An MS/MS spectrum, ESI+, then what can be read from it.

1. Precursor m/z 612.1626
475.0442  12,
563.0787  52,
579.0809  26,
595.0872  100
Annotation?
Likely siloxane background ion. A better scan would help confirm this. Estimated probability 0.93. Observed at 14.0 min.

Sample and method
Organism: Homo sapiens
Preparation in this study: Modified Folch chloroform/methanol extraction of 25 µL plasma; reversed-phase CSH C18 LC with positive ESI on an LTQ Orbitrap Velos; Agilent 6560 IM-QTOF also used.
Material: plasma
Method: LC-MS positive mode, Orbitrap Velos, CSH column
Extract: modified Folch chloroform/methanol
Study: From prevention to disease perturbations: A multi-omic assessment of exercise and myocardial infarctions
